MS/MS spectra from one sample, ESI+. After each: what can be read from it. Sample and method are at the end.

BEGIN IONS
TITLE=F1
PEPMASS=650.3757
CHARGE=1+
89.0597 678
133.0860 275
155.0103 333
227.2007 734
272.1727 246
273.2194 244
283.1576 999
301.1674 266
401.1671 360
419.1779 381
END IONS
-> By mass alone: 89.0597 C4H9O2+. Commonly read as 89.0597 (polyethylene glycol unit), though other structures fit. No formula scored well. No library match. Retention 339 s.

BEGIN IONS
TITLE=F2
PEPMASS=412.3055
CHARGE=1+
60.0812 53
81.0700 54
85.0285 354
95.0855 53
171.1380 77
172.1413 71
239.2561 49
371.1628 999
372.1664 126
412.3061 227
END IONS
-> Ion formula probably C23H42NO5+. Some main peaks are unassigned, so the spectrum may be mixed. Retention 344 s.

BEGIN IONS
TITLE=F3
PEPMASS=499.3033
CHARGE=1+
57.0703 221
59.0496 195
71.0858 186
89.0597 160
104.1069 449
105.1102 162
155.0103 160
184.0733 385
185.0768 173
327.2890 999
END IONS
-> By mass alone: 104.1069 C5H14NO+, 89.0597 C4H9O2+, 71.0858 C5H11+, 59.0496 C3H7O+, 57.0703 C4H9+. Commonly read as 104.1069 (choline), 89.0597 (polyethylene glycol unit), though other structures fit. No formula scored well. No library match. Retention 373 s.

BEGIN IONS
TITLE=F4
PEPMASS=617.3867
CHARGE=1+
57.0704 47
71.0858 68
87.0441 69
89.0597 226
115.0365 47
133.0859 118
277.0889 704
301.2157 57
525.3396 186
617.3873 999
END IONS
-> By mass alone: 89.0597 C4H9O2+, 87.0441 C4H7O2+, 71.0858 C5H11+, 57.0704 C4H9+. Commonly read as 89.0597 (polyethylene glycol unit), though other structures fit. No formula scored well. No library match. Retention 377 s.

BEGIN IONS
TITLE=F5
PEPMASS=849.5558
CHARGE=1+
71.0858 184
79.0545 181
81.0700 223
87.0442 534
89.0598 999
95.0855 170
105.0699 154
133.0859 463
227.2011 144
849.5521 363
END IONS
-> By mass alone: 105.0699 C8H9+, 95.0855 C7H11+, 89.0598 C4H9O2+, 87.0442 C4H7O2+, 81.0700 C6H9+, 79.0545 C6H7+, 71.0858 C5H11+. Commonly read as 89.0598 (polyethylene glycol unit), though other structures fit. No formula scored well. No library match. Retention 421 s.

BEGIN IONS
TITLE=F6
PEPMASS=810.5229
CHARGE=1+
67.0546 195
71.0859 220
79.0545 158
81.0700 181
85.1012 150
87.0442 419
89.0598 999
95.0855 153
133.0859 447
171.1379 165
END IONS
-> By mass alone: 171.1379 C10H19O2+, 95.0855 C7H11+, 89.0598 C4H9O2+, 87.0442 C4H7O2+, 85.1012 C6H13+, 81.0700 C6H9+, 79.0545 C6H7+, 71.0859 C5H11+, 67.0546 C5H7+. Commonly read as 89.0598 (polyethylene glycol unit), though other structures fit. No formula scored well. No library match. Retention 434 s.

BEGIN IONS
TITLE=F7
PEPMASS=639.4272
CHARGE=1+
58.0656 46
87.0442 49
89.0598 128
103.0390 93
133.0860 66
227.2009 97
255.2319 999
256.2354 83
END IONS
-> Ion formula probably C32H63O12+. (p = 0.54). Retention 436 s.
Ranked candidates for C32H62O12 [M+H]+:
  CCCCCCCCCCCCCC(=O)OCCOCCOCCOCCOCCOCCOCCOCCOCC(=O)O (in silico) (0.15)
  none of these (0.85)
Peaks:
  255.2319: C16H31O2+
  227.2009: C14H27O2+
  103.0390: C4H7O3+
  89.0598: C4H9O2+
  87.0442: C4H7O2+

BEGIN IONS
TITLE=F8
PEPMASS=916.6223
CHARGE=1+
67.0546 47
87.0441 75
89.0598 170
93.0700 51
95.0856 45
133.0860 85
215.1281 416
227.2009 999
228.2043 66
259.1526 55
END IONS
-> Likely formula C45H86O17 ([M+NH4]+, ion C45H90NO17+). (p = 0.77). Retention 437 s.
Ranked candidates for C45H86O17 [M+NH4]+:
  CCCCCCCCCCCC(=O)OCCOCCOCCOCCOCCOCCOCCOCCOCCOCCOCCOCCOC(=O)CCCCCCCC(=O)O (in silico) (0.15)
  none of these (0.85)
Peaks:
  227.2009: C14H27O2+
  215.1281: C11H19O4+
  95.0856: C7H11+
  93.0700: C7H9+
  89.0598: C4H9O2+
  87.0441: C4H7O2+
  67.0546: C5H7+

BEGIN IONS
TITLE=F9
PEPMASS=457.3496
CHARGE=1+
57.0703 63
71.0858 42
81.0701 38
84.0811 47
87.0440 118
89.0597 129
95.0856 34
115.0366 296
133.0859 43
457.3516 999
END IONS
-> By mass alone: 95.0856 C7H11+, 89.0597 C4H9O2+, 87.0440 C4H7O2+, 84.0811 C5H10N+, 81.0701 C6H9+, 71.0858 C5H11+, 57.0703 C4H9+. Commonly read as 89.0597 (polyethylene glycol unit), 84.0811 (lysine or pipecolate immonium), though other structures fit. No formula scored well. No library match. Retention 446 s.

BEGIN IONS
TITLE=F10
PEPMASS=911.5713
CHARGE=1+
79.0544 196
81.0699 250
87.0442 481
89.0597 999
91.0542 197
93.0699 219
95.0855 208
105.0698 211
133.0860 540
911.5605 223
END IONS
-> Tentatively CCCCCCCCCCCCCCCC(=O)OCCOCCOCCOCCOCCOCCOCCOCCOCCOCCOCCOCCOCCOCCO or a related isomer (C44H88O16, [M+K]+). Another ion of the same compound would help confirm this. (p = 0.52). Retention 469 s.
Peaks:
  911.5605: C44H88KO16+ (precursor)
  105.0698: C8H9+
  95.0855: C7H11+
  93.0699: C7H9+
  91.0542: C7H7+
  89.0597: C4H9O2+
  87.0442: C4H7O2+
  81.0699: C6H9+
  79.0544: C6H7+

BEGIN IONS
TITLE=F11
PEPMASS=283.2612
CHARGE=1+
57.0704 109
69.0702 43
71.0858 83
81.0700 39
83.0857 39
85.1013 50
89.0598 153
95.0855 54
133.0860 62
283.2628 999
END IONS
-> By mass alone: 95.0855 C7H11+, 83.0857 C6H11+, 81.0700 C6H9+, 71.0858 C5H11+, 69.0702 C5H9+, 57.0704 C4H9+. No formula scored well. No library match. Retention 474 s.

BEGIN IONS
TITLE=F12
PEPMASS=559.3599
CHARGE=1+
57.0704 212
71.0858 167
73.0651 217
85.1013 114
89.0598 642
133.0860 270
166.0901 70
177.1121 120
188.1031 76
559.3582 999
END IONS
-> By mass alone: 89.0598 C4H9O2+, 85.1013 C6H13+, 73.0651 C4H9O+, 71.0858 C5H11+, 57.0704 C4H9+. Commonly read as 89.0598 (polyethylene glycol unit), though other structures fit. No formula scored well. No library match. Retention 481 s.

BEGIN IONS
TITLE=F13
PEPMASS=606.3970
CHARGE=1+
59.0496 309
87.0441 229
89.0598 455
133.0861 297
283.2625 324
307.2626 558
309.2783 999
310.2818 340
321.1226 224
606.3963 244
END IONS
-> By mass alone: 89.0598 C4H9O2+, 87.0441 C4H7O2+, 59.0496 C3H7O+. Commonly read as 89.0598 (polyethylene glycol unit), though other structures fit. No formula scored well. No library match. Retention 481 s.

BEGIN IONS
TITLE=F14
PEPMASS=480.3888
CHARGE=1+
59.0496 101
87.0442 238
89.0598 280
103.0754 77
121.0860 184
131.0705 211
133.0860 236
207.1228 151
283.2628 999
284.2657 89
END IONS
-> By mass alone: 131.0705 C6H11O3+, 121.0860 C5H13O3+, 103.0754 C5H11O2+, 89.0598 C4H9O2+, 87.0442 C4H7O2+, 59.0496 C3H7O+. Commonly read as 89.0598 (polyethylene glycol unit), though other structures fit. Candidate ion formulas, none certain: C25H54NO7+ (score 0.21, explains 71%). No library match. Retention 484 s.

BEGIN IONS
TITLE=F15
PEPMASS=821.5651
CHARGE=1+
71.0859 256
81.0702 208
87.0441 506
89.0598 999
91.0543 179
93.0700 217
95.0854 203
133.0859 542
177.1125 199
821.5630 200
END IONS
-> By mass alone: 95.0854 C7H11+, 93.0700 C7H9+, 91.0543 C7H7+, 89.0598 C4H9O2+, 87.0441 C4H7O2+, 81.0702 C6H9+, 71.0859 C5H11+. Commonly read as 91.0543 (benzyl or tropylium), 89.0598 (polyethylene glycol unit), though other structures fit. No formula scored well. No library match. Retention 486 s.

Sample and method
Sample origin: Homo sapiens
Mass spectrometer: Q Exactive
Study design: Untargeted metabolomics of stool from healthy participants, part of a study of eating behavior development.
Material: stool
Extract: ethanol-water (9:1)
Method: C18 RP-UHPLC, Q Exactive, positive mode
Clinical group: healthy
Title: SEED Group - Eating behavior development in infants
